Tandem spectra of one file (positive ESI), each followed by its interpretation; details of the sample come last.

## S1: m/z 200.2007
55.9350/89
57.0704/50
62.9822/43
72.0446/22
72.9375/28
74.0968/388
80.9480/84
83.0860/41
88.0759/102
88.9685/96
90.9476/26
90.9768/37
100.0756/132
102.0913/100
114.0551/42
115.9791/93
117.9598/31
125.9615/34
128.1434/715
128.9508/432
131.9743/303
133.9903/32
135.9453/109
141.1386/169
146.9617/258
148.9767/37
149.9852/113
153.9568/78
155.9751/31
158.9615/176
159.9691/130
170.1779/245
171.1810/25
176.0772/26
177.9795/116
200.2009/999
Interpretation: Likely formula C12H25NO ([M+H]+, ion C12H26NO+). Retention time: 5.1 min.

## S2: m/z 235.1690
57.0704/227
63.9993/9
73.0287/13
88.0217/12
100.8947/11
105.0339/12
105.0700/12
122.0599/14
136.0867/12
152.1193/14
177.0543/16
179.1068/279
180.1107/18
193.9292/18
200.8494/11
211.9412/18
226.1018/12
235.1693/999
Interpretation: [M+H]+ of C15H22O2; a weak lead is 3,5-Ditert-butyl-4-hydroxybenzaldehyde, CC(C)(C)c1cc(C=O)cc(C(C)(C)C)c1O or something close to it. Retention time: 5.2 min.
Candidates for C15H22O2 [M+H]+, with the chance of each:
- 3,5-Ditert-butyl-4-hydroxybenzaldehyde, CC(C)(C)c1cc(C=O)cc(C(C)(C)C)c1O: 0.38
- 3,5-Di-tert-butylsalicylaldehyde, CC(C)(C)c1cc(C=O)c(O)c(C(C)(C)C)c1: 0.19
- 3,5-Di-tert-butylbenzoic acid, CC(C)(C)c1cc(C(=O)O)cc(C(C)(C)C)c1: 0.03
- other: 0.40

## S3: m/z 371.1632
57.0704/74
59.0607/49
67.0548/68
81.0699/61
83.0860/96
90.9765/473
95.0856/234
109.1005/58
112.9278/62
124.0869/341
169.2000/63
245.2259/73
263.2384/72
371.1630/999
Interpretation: Likely metal adduct ion. This scan alone may not settle the call. Retention time: 5.2 min.

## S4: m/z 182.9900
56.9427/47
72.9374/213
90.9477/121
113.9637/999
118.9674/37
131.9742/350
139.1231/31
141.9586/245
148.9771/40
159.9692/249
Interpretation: Likely inorganic or metal-containing ion. Retention time: 5.2 min.

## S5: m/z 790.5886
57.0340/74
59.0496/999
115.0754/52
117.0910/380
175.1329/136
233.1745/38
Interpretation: [M+NH4]+ of C39H80O14, probably CC(O)COC(C)COC(C)COC(C)COC(C)COC(C)COC(C)COC(C)COC(C)COC(C)COC(C)COC(C)COC(C)CO. Likely class: Organooxygen compounds. Retention time: 5.1 min.
Candidates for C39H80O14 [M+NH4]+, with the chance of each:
- CC(O)COC(C)COC(C)COC(C)COC(C)COC(C)COC(C)COC(C)COC(C)COC(C)COC(C)COC(C)COC(C)CO: 0.77
- other: 0.23

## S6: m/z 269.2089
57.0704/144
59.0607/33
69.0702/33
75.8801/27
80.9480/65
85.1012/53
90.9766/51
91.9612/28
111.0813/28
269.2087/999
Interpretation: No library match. Formula: undetermined. Retention time: 5.2 min.

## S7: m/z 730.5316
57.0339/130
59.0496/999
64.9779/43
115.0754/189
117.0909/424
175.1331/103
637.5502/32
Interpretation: Tentative composition C36H76NO13+. Retention time: 5.1 min.
Candidates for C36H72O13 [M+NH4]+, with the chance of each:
- CC(O)COC(C)COC(C)COC(C)COC(C)COC(C)COC(C)COC(C)COC(C)COC(C)COC(C)COCC1CO1 (in silico): 0.12
- other: 0.88

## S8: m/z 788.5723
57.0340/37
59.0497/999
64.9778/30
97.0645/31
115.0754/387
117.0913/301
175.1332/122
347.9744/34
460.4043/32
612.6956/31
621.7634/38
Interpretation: Tentative composition C39H82NO14+. Retention time: 5.2 min.

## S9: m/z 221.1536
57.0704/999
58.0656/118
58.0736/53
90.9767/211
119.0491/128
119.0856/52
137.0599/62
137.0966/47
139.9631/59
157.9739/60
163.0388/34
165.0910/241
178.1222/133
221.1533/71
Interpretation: [M+H]+ of C14H20O2, probably 2,6-Di-tert-butyl-1,4-benzoquinone, CC(C)(C)C1=CC(=O)C=C(C(C)(C)C)C1=O. Retention time: 5.1 min.
Candidates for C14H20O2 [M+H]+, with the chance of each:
- 2,6-Di-tert-butyl-1,4-benzoquinone, CC(C)(C)C1=CC(=O)C=C(C(C)(C)C)C1=O: 0.82
- CC(C)(C)C1=CC(=O)C(C(C)(C)C)=CC1=O: 0.07
- other: 0.11

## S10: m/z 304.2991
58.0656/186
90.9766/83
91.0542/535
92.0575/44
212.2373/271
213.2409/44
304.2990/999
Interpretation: [M]+ of C21H38N; probably Benzododecinium, CCCCCCCCCCCC[N+](C)(C)Cc1ccccc1 or a near isomer. Retention time: 5.1 min.
Candidates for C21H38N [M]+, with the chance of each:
- Benzododecinium, CCCCCCCCCCCC[N+](C)(C)Cc1ccccc1: 0.81
- other: 0.19

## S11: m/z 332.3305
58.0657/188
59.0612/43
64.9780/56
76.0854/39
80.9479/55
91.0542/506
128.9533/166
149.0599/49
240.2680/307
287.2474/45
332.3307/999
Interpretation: [M]+ of C23H42N; probably Benzyl-dimethyl-tetradecylammonium, CCCCCCCCCCCCCC[N+](C)(C)Cc1ccccc1 or a near isomer. This scan alone may not settle the call. Retention time: 5.0 min.
Candidates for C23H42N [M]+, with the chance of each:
- Benzyl-dimethyl-tetradecylammonium, CCCCCCCCCCCCCC[N+](C)(C)Cc1ccccc1: 0.90
- other: 0.10

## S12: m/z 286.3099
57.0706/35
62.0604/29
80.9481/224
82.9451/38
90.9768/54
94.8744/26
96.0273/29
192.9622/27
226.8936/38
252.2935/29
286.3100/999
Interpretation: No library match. Formula: undetermined. Retention time: 5.2 min.

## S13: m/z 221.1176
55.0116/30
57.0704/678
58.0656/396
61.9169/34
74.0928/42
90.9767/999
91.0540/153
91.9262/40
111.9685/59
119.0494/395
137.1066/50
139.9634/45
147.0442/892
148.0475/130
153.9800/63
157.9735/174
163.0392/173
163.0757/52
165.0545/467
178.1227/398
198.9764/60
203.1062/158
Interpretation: Likely formula C13H16O3 ([M+H]+, ion C13H17O3+). Retention time: 5.1 min.
Candidates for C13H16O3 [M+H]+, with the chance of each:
- 3-(4-butoxyphenyl)prop-2-enoic acid, CCCCOc1ccc(C=CC(=O)O)cc1: 0.09
- 3-[4-(2-methylpropoxy)phenyl]prop-2-enoic acid, CC(C)COc1ccc(C=CC(=O)O)cc1: 0.07
- 3-(3-tert-butyl-4-hydroxyphenyl)prop-2-enoic acid, CC(C)(C)c1cc(C=CC(=O)O)ccc1O: 0.03
- other: 0.81

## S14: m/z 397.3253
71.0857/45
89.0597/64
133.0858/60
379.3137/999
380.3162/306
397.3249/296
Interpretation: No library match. Formula: undetermined. Precursor loses H2O to 379.3137. Retention time: 5.1 min.

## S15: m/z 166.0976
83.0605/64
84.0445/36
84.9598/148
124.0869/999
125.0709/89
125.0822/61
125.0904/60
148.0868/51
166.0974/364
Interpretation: Likely formula C8H11N3O ([M+H]+, ion C8H12N3O+). Retention time: 5.2 min.
Candidates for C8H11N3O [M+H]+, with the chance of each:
- N-(2,5-dimethylpyrimidin-4-yl)acetamide, CC(=O)Nc1nc(C)ncc1C (in silico): 0.09
- CC(=O)Nc1cnc(C)nc1C (in silico): 0.04
- CC(=O)Nc1nc(C)cnc1C (in silico): 0.04
- other: 0.83

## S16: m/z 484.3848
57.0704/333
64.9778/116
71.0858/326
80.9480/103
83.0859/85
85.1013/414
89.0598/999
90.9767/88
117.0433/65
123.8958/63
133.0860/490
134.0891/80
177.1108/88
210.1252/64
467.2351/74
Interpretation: [M+NH4]+ of C24H50O8; a weak lead is CCCCCCCCCCOCCOCCOCCOCCOCCOCCOCCO or something close to it. Likely class: Organooxygen compounds. Retention time: 5.1 min.
Candidates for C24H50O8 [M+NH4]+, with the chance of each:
- CCCCCCCCCCOCCOCCOCCOCCOCCOCCOCCO: 0.69
- other: 0.31

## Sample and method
Mass spectrometer: Q Exactive
Run type: blank
Data set: ONR MouseStudy
Repository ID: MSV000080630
